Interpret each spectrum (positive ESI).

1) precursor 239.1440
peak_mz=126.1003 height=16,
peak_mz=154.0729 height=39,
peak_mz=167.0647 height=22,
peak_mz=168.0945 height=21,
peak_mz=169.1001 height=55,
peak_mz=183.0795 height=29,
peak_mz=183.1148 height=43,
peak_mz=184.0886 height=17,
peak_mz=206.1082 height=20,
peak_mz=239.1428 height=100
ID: Ion formula probably C17H19O+. Eluted at 562 s.

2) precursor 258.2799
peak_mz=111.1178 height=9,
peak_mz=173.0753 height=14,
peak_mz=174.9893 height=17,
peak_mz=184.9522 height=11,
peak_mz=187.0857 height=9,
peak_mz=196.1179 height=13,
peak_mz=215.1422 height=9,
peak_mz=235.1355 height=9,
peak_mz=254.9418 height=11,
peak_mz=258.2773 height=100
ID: Ion formula probably C16H36NO+. A better scan would help confirm this. Eluted at 563 s.

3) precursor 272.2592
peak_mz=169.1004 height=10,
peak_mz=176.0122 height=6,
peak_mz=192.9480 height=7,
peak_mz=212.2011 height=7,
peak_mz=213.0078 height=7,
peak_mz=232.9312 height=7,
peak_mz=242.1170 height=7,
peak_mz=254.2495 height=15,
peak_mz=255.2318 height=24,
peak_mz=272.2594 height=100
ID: Composition C16H34NO2+; not identified further. Eluted at 565 s.

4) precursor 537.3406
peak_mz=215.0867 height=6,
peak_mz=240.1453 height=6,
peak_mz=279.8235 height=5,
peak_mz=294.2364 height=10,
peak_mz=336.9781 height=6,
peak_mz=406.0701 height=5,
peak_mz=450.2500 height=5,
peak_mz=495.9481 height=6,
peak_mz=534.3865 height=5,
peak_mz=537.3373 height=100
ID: Ion formula probably C28H50NaO8+. A better scan would help confirm this. Eluted at 567 s.

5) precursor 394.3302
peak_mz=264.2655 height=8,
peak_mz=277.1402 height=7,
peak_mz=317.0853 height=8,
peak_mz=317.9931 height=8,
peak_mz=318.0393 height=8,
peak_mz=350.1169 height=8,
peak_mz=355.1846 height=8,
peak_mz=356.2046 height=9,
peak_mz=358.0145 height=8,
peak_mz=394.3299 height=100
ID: Ion formula probably C22H45NNaO3+. Another ion of the same compound would help confirm this. Eluted at 568 s.

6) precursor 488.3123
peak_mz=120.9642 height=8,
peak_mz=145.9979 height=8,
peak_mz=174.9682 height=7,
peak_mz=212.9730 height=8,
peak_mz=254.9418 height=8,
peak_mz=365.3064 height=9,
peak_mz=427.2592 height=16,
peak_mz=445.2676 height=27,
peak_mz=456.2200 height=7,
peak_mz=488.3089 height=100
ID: Composition C23H48NNaO6P+; not identified further. A better scan would help confirm this. Eluted at 570 s.

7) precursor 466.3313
peak_mz=98.9837 height=13 assignment=H4O4P+,
peak_mz=155.0080 height=13,
peak_mz=173.0201 height=18 assignment=C3H10O6P+,
peak_mz=307.2975 height=14 assignment=C21H39O+ (C2H10NO5P lost),
peak_mz=423.2866 height=66 assignment=C21H44O6P+ (C2H5N lost),
peak_mz=424.2863 height=13 assignment=C20H43NO6P+ (C3H6 lost),
peak_mz=425.2868 height=9,
peak_mz=448.3198 height=34 assignment=C23H47NO5P+ (H2O lost),
peak_mz=449.3196 height=13,
peak_mz=466.3285 height=100 assignment=precursor
ID: Likely formula C23H48NO6P ([M+H]+, ion C23H49NO6P+). Class: Glycerophospholipids. (p = 0.94). Eluted at 570 s.

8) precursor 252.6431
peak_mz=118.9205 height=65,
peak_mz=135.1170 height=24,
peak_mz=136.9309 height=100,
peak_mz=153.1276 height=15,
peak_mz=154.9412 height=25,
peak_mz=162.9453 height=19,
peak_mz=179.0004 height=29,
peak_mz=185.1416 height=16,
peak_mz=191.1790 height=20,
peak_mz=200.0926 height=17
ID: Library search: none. Formula: undetermined. Eluted at 572 s.

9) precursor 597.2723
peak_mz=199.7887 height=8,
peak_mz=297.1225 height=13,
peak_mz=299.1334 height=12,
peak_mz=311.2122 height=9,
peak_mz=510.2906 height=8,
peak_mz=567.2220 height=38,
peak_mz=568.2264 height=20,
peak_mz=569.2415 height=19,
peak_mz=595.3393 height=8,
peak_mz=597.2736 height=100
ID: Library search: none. Formula: undetermined. Precursor loses C2H4 to 569.2415. Eluted at 573 s.

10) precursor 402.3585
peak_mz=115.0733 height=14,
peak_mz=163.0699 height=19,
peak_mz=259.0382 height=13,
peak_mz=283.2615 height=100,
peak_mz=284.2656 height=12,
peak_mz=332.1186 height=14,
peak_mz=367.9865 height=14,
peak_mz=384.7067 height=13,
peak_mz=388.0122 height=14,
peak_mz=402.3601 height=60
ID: Ion formula probably C23H48NO4+. A better scan would help confirm this. Much of the strong signal is not assigned to this ion. Eluted at 574 s.

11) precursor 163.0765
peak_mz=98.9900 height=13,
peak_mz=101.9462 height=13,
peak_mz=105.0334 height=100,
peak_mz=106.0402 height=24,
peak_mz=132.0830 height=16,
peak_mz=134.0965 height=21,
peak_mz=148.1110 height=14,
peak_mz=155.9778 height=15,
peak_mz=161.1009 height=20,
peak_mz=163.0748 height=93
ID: Likely formula C10H10O2 ([M+H]+, ion C10H11O2+). Eluted at 575 s.

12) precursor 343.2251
peak_mz=105.0336 height=36 assignment=C7H5O+,
peak_mz=106.0386 height=9,
peak_mz=163.0747 height=100 assignment=C10H11O2+ (C10H21NaO lost),
peak_mz=164.0798 height=9,
peak_mz=171.0105 height=2,
peak_mz=192.8983 height=2,
peak_mz=209.0645 height=2,
peak_mz=301.1348 height=2,
peak_mz=341.2069 height=5,
peak_mz=343.2242 height=18 assignment=precursor
ID: [M+Na]+ of C20H32O3; best candidate, uncertain: Grindelic acid, CC1=CCC2C(C)(C)CCCC2(C)C12CCC(C)(CC(=O)O)O2. A better scan would help confirm this. (p = 0.56). Eluted at 578 s.
Ranked candidates for C20H32O3 [M+Na]+: Grindelic acid, CC1=CCC2C(C)(C)CCCC2(C)C12CCC(C)(CC(=O)O)O2: 0.56; not listed: 0.44

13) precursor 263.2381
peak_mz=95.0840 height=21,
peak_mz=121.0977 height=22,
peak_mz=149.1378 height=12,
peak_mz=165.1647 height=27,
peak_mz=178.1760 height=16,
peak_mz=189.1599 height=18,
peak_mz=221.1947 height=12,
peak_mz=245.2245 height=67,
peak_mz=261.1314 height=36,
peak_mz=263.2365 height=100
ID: Composition C18H31O+; not identified further. Eluted at 579 s.

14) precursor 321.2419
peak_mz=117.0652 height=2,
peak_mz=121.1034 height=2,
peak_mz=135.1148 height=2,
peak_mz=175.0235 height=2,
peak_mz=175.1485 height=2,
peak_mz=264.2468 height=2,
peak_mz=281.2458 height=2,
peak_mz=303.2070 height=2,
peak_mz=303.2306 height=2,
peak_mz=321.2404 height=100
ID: Ion formula probably C20H33O3+. A better scan would help confirm this. Eluted at 580 s.

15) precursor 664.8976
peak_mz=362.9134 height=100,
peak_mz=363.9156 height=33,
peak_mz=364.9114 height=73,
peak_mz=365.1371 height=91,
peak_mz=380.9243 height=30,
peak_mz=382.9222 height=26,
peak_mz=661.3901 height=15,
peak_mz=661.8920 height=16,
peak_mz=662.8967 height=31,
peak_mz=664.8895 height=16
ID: Likely inorganic or metal-containing ion. (p = 0.80). Eluted at 586 s.

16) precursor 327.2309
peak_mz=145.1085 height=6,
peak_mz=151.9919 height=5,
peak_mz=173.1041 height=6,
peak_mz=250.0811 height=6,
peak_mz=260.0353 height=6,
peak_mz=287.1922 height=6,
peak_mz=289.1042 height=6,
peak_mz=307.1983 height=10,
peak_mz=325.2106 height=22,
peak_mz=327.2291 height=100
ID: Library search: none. Ranked ion formulas (unconfirmed): C17H31N2O4+ 0.13. Eluted at 590 s.

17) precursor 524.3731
peak_mz=124.9963 height=10,
peak_mz=184.0729 height=100 assignment=C5H15NO4P+,
peak_mz=185.0752 height=20,
peak_mz=186.0770 height=10,
peak_mz=199.1141 height=10,
peak_mz=204.9126 height=10,
peak_mz=439.8546 height=10,
peak_mz=448.0608 height=12,
peak_mz=453.4565 height=12,
peak_mz=524.3700 height=69 assignment=precursor
ID: Ion formula probably C26H55NO7P+. (p = 0.89). Eluted at 599 s.

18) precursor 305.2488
peak_mz=107.0851 height=19 assignment=C8H11+ (C12H22O2 lost),
peak_mz=109.1020 height=18 assignment=C8H13+ (C12H20O2 lost),
peak_mz=119.0864 height=22 assignment=C9H11+ (C11H22O2 lost),
peak_mz=133.0983 height=17,
peak_mz=185.1292 height=17,
peak_mz=187.1459 height=17 assignment=C14H19+ (C6H14O2 lost),
peak_mz=213.1624 height=20,
peak_mz=269.2260 height=29 assignment=C20H29+ (2 H2O lost),
peak_mz=287.2365 height=100 assignment=C20H31O+ (H2O lost),
peak_mz=305.2455 height=50 assignment=precursor
ID: Likely formula C20H32O2 ([M+H]+, ion C20H33O2+). (p = 0.83). Eluted at 603 s.
Ranked candidates for C20H32O2 [M+H]+: cyathadiol, CC(C)C1=C2C3CCC(CO)=CC(O)C3(C)CCC2(C)CC1: 0.08; C=C1C(O)C(O)C2=C(C(C)C)CCC2(C)CC2C(C)CCC12: 0.04; not listed: 0.88

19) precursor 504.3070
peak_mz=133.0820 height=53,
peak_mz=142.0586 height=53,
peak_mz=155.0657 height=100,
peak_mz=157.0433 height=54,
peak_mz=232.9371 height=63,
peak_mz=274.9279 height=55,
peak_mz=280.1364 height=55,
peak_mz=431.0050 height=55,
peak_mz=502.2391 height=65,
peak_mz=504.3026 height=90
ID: Ion formula probably C23H48NNaO7P+. A better scan would help confirm this. Much of the strong signal is not assigned to this ion. Eluted at 605 s.

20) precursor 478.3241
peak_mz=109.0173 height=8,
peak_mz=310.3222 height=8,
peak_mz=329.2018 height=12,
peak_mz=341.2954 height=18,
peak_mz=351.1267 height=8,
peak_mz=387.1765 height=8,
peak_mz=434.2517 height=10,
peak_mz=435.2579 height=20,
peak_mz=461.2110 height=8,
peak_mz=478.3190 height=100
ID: Ion formula probably C33H40N3+. A better scan would help confirm this. Eluted at 606 s.

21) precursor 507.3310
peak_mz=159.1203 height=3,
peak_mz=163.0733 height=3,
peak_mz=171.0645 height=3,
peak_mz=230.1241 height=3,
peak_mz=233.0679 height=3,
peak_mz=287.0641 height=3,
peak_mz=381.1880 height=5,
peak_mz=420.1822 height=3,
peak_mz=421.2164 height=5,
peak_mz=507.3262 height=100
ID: Ion formula probably C29H47O7+. A better scan would help confirm this. Eluted at 607 s.

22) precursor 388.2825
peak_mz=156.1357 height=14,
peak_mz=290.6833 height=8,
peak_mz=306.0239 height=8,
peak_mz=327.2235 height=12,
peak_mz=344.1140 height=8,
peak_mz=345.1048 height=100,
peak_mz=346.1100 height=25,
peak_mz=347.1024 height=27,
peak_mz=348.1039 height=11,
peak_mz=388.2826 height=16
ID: Ion formula probably C22H39NNaO3+. Another ion of the same compound would help confirm this. Much of the strong signal is not assigned to this ion. Eluted at 607 s.

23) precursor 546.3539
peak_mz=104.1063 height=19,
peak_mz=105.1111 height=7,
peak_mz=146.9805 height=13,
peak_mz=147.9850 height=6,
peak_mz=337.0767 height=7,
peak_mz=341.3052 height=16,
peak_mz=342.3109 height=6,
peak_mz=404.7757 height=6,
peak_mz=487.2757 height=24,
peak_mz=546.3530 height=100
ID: Tentatively the lipid LPC 18:0 (C26H54NO7P, [M+Na]+). Eluted at 610 s.

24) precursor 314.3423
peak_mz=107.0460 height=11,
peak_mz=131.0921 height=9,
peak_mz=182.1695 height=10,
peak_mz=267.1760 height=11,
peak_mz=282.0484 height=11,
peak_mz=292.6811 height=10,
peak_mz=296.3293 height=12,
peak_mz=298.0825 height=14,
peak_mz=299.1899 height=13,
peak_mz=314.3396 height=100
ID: Ion formula probably C20H44NO+. A better scan would help confirm this. Eluted at 610 s.

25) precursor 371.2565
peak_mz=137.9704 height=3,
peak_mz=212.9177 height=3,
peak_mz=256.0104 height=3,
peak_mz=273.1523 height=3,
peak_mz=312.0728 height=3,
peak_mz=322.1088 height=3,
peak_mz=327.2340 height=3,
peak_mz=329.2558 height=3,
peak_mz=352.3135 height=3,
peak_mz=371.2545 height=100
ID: Ion formula probably C22H36NaO3+. Another ion of the same compound would help confirm this. Eluted at 610 s.

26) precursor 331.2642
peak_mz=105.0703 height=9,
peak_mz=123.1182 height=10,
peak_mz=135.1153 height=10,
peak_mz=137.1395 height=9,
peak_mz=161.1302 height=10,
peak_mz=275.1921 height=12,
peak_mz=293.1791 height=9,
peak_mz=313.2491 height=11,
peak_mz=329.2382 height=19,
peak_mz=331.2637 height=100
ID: Ion formula probably C22H35O2+. Eluted at 613 s.

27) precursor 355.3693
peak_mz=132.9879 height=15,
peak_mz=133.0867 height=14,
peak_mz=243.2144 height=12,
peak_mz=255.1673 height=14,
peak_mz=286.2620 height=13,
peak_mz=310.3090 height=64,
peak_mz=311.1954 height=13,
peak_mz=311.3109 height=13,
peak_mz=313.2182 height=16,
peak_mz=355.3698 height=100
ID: Ion formula probably C22H47N2O+. A better scan would help confirm this. Much of the strong signal is not assigned to this ion. Eluted at 614 s.

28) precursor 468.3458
peak_mz=98.9841 height=16 assignment=H4O4P+,
peak_mz=140.9954 height=12 assignment=C2H6O5P+,
peak_mz=177.0910 height=13 assignment=C11H13O2+,
peak_mz=330.8974 height=13,
peak_mz=407.2889 height=16 assignment=C21H44O5P+ (C2H7NO lost),
peak_mz=425.3025 height=100 assignment=C21H46O6P+ (C2H5N lost),
peak_mz=426.3030 height=19,
peak_mz=444.8776 height=13,
peak_mz=450.3364 height=19 assignment=C23H49NO5P+ (H2O lost),
peak_mz=468.3435 height=48 assignment=precursor
ID: Likely the lipid LPE O-18:0 (C23H50NO6P, [M+H]+). A better scan would help confirm this. (p = 0.71). Eluted at 615 s.

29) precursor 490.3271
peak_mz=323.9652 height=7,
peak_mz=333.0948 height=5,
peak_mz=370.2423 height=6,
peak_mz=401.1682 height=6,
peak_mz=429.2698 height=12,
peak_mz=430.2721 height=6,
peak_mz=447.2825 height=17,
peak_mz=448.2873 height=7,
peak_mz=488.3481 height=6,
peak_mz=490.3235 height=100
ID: Composition C23H50NNaO6P+; not identified further. A better scan would help confirm this. Eluted at 616 s.

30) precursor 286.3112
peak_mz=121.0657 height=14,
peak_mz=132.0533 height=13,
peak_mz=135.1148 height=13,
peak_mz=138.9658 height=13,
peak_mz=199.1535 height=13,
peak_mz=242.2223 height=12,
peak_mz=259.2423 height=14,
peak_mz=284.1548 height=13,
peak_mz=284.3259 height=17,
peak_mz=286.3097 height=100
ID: Ion formula probably C18H40NO+. A better scan would help confirm this. Much of the strong signal is not assigned to this ion. Eluted at 617 s.

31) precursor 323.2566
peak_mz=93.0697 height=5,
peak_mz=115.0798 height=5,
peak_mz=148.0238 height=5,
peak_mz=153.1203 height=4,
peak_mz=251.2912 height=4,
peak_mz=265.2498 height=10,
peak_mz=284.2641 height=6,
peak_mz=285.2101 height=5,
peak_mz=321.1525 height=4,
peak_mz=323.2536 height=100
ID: Ion formula probably C20H35O3+. A better scan would help confirm this. Eluted at 618 s.

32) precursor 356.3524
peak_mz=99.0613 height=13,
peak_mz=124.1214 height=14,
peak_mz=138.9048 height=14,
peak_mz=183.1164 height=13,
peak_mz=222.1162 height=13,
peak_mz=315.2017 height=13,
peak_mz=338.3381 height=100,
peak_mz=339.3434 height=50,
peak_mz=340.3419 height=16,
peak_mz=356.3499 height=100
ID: Ion formula probably C22H46NO2+. Eluted at 621 s.

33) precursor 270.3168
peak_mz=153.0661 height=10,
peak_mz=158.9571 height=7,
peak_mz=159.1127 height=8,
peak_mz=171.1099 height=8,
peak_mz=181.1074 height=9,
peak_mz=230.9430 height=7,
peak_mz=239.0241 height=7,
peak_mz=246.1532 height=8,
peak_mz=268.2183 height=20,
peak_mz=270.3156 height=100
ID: Ion formula probably C18H40N+. Eluted at 626 s.

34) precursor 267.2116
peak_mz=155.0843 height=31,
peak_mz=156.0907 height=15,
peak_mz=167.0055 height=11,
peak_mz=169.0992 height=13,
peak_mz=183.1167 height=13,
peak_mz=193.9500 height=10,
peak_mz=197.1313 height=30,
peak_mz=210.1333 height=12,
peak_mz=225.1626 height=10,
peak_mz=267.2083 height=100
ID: Ion formula probably C20H27+. Eluted at 627 s.

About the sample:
Sample origin: Streptococcus sobrinus
Mass spectrometer: maXis
Preparation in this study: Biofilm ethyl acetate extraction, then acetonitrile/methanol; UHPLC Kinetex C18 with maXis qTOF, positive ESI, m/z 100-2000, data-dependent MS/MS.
Material: biofilm extract
Dataset: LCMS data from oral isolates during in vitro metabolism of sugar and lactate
